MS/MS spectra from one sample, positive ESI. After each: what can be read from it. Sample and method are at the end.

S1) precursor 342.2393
strong (>30%): 86.0962 [C5H12N+] 229.1550 [C11H21N2O3+]
medium (5-30%): 70.0655 [C4H8N+] 84.0808 [C5H10N+] 110.0707 [C5H8N3+] 120.0805 129.1017 130.0868 136.0765 147.1123 159.0919 [C10H11N2+] 175.1194 183.1495 [C10H19N2O+] 187.1437 [C9H19N2O2+] 195.0885 199.1802 [C11H23N2O+] 230.1578 244.1664 [C11H22N3O3+ (loss of C6H10O)]
Result: [M+H]+ of C17H31N3O4; a weak lead is Leu-Pro-Ile, CCC(C)C(NC(=O)C1CCCN1C(=O)C(N)CC(C)C)C(=O)O or something close to it. Observed at 3.2 min.

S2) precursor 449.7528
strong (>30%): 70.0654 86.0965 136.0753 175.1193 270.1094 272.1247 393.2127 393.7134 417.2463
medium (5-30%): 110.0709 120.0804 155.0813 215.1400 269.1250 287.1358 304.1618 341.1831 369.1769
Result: Small ions: 86.0965 C5H12N+, 70.0654 C4H8N+. Possible markers: 86.0965 (leucine or isoleucine immonium), 70.0654 (proline immonium). No formula scored well. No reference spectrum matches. Observed at 3.2 min.

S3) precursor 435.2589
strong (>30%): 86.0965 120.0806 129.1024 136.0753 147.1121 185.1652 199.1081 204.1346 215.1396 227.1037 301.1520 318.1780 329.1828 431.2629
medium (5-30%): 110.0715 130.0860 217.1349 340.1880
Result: Small ions: 86.0965 C5H12N+. Possible markers: 86.0965 (leucine or isoleucine immonium). No formula scored well. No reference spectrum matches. Observed at 3.2 min.

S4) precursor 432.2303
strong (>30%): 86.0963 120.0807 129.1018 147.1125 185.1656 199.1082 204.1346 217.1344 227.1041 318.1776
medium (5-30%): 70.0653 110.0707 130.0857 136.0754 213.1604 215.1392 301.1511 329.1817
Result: Small ions: 86.0963 C5H12N+, 70.0653 C4H8N+. Possible markers: 86.0963 (leucine or isoleucine immonium), 70.0653 (proline immonium). Ranked ion formulas (unconfirmed): C26H30N3O3+ (score 0.17, explains 96%). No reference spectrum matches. Observed at 3.2 min.

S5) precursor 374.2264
strong (>30%): 86.0965 [C5H12N+] 110.0716 [C5H8N3+] 120.0807 129.1022 136.0754
medium (5-30%): 84.0445 [C4H6NO+] 84.0807 [C5H10N+] 130.0863 132.1022 [C6H14NO2+] 143.1177 [C7H15N2O+] 147.1126 159.0920 [C10H11N2+] 183.1497 [C10H19N2O+] 197.1287 [C10H17N2O2+] 199.1805 [C11H23N2O+] 215.1389 [C10H19N2O3+] 243.1348 [C11H19N2O4+] 244.1641 [C11H22N3O3+]
Result: Best ion formula, uncertain: C17H32N3O6+. Observed at 3.2 min.

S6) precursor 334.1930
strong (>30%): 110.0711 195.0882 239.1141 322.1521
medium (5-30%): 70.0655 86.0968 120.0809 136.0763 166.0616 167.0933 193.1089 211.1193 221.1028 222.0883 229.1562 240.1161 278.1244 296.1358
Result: Small ions: 86.0968 C5H12N+, 70.0655 C4H8N+. Possible markers: 70.0655 (proline immonium). No formula scored well. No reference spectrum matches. Observed at 3.2 min.

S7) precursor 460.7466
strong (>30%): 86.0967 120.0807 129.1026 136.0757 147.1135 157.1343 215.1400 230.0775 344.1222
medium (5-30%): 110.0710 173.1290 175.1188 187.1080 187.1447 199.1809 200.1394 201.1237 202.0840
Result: Small ions: 86.0967 C5H12N+. Possible markers: 86.0967 (leucine or isoleucine immonium). No formula scored well. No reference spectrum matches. Observed at 3.2 min.

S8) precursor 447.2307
strong (>30%): 70.0653 [C4H8N+] 86.0966 [C5H12N+] 110.0713 120.0809 136.0757 175.1192 215.1396 270.1097 272.1254 287.1357 341.1833 393.2123 [C22H30N2NaO3+ (loss of C3H2O)]
medium (5-30%): 129.1020 155.0819 187.1445 269.1239 [C14H18N2NaO2+] 369.1785 [C19H26N2NaO4+ (loss of C6H6)] 417.2473
Result: Best ion formula, uncertain: C25H32N2NaO4+. This ion alone may not settle the call. Observed at 3.2 min.

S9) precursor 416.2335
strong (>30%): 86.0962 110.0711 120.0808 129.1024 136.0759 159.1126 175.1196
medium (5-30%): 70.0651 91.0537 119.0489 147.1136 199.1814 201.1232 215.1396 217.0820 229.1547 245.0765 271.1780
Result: Small ions: 86.0962 C5H12N+, 70.0651 C4H8N+. Possible markers: 86.0962 (leucine or isoleucine immonium). No formula scored well. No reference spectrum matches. Observed at 3.3 min.

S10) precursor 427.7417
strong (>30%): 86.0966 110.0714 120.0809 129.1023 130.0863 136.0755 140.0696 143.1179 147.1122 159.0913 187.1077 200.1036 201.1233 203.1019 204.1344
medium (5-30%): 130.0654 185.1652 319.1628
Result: Small ions: 86.0966 C5H12N+. Possible markers: 86.0966 (leucine or isoleucine immonium). No formula scored well. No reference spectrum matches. Observed at 3.3 min.

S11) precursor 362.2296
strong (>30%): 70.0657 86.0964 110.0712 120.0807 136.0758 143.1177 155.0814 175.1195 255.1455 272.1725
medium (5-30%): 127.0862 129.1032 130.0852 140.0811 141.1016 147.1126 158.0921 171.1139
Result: Small ions: 86.0964 C5H12N+, 70.0657 C4H8N+. Possible markers: 86.0964 (leucine or isoleucine immonium), 70.0657 (proline immonium). Ranked ion formulas (unconfirmed): C16H32N3O6+ (score 0.12, explains 100%). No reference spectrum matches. Observed at 3.3 min.

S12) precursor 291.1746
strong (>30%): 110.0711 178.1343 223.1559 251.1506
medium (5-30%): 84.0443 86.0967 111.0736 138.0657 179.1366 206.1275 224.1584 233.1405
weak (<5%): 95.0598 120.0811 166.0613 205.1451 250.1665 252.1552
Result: Small ions: 86.0967 C5H12N+. Ranked ion formulas (unconfirmed): C13H27N2O3S+ (score 0.14, explains 62%). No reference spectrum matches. Observed at 3.3 min.

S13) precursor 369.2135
strong (>30%): 86.0969 [C5H12N+] 110.0712 [C5H8N3+] 120.0801 129.1029 136.0757 173.1286 [C8H17N2O2+] 204.1343 [C8H18N3O3+]
medium (5-30%): 84.0451 [C4H6NO+] 84.0811 [C5H10N+] 130.0864 143.1168 [C7H15N2O+] 147.1122 155.0893 158.0912 [C6H12N3O2+] 175.1197 201.1224 [C9H17N2O3+] 266.1240 367.1970
Result: Best ion formula, uncertain: C17H29N4O5+. Observed at 3.3 min.

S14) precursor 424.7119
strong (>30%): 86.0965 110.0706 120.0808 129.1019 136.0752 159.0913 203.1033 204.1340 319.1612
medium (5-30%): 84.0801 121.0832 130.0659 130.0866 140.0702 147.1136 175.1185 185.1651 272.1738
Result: Small ions: 86.0965 C5H12N+, 84.0801 C5H10N+. Possible markers: 86.0965 (leucine or isoleucine immonium), 84.0801 (lysine or pipecolate immonium). No formula scored well. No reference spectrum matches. Observed at 3.3 min.

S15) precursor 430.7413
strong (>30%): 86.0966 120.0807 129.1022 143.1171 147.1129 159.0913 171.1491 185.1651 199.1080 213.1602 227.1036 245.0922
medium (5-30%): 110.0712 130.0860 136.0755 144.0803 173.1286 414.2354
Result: Small ions: 86.0966 C5H12N+. Possible markers: 86.0966 (leucine or isoleucine immonium). No formula scored well. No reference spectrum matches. Observed at 3.3 min.

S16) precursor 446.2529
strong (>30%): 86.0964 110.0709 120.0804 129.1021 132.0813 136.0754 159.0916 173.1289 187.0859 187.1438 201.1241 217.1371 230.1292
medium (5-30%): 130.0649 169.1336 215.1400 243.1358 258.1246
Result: Small ions: 86.0964 C5H12N+. Possible markers: 86.0964 (leucine or isoleucine immonium). No formula scored well. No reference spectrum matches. Observed at 3.3 min.

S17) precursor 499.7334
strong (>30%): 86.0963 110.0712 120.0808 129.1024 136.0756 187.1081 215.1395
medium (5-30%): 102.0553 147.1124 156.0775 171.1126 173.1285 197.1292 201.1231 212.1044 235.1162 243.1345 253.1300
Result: Small ions: 102.0553 C4H8NO2+, 86.0963 C5H12N+. Possible markers: 86.0963 (leucine or isoleucine immonium). No formula scored well. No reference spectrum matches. Observed at 3.3 min.

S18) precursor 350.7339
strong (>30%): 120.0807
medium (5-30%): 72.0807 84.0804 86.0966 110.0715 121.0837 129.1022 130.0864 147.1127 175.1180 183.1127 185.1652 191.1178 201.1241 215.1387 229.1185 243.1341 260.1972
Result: Small ions: 86.0966 C5H12N+, 84.0804 C5H10N+, 72.0807 C4H10N+. Possible markers: 86.0966 (leucine or isoleucine immonium). No formula scored well. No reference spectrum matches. Observed at 3.3 min.

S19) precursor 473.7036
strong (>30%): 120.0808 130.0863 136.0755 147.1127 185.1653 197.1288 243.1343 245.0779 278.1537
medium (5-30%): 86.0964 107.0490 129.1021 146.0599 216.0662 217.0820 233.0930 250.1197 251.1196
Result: Small ions: 86.0964 C5H12N+. Possible markers: 86.0964 (leucine or isoleucine immonium). No formula scored well. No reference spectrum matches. Observed at 3.3 min.

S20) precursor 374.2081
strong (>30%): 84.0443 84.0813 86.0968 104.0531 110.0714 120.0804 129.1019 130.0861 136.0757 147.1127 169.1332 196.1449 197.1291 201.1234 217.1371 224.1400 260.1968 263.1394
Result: Small ions: 86.0968 C5H12N+, 84.0813 C5H10N+. Possible markers: 86.0968 (leucine or isoleucine immonium), 84.0813 (lysine or pipecolate immonium). Ranked ion formulas (unconfirmed): C20H28N3O4+ (score 0.21, explains 85%). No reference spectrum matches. Observed at 3.3 min.

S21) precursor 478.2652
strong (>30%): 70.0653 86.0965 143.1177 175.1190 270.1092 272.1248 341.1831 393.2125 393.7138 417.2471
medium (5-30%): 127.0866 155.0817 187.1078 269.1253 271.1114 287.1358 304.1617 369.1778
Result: Small ions: 86.0965 C5H12N+, 70.0653 C4H8N+. Possible markers: 86.0965 (leucine or isoleucine immonium), 70.0653 (proline immonium). No formula scored well. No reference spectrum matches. Observed at 3.4 min.

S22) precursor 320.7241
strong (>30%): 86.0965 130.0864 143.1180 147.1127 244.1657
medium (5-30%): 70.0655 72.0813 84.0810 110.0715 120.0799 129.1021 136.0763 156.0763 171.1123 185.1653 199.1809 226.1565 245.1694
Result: Small ions: 86.0965 C5H12N+, 84.0810 C5H10N+, 72.0813 C4H10N+, 70.0655 C4H8N+. Possible markers: 86.0965 (leucine or isoleucine immonium), 70.0655 (proline immonium). No formula scored well. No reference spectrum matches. Observed at 3.4 min.

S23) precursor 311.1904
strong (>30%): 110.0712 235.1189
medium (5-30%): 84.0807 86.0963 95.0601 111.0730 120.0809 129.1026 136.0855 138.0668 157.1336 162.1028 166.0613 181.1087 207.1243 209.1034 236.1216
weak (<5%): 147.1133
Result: Small ions: 86.0963 C5H12N+, 84.0807 C5H10N+. Possible markers: 86.0963 (leucine or isoleucine immonium). No formula scored well. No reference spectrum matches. Observed at 3.4 min.

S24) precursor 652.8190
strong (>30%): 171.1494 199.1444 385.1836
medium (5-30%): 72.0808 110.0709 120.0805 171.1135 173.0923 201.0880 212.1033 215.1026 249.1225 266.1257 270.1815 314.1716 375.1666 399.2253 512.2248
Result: Small ions: 72.0808 C4H10N+. No formula scored well. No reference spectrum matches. Observed at 3.4 min.

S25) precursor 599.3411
strong (>30%): 86.0963 [C5H12N+] 129.1021 141.1014 [C7H13N2O+] 169.0975 [C8H13N2O2+] 187.1080 [C8H15N2O3+] 199.1814 [C11H23N2O+] 201.1238 [C9H17N2O3+] 215.1386 [C10H19N2O3+] 227.1746 [C12H23N2O2+] 229.1184 229.1551 [C11H21N2O3+] 254.1500 [C12H20N3O3+] 371.2292
medium (5-30%): 120.0808 136.0758 171.1128 [C8H15N2O2+] 242.1512 294.1456
Result: C27H47N6O9+; most likely C27H46N6O9 as [M+H]+. No structure assigned. Class: Polypeptides. This scan alone may not settle the call. Observed at 3.4 min.

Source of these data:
Source: Mus musculus
Acquired on: impact
Sample: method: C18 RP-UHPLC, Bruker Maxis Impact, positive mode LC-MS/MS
Tags: GNPS, Metabolomics, mus musculus
Repository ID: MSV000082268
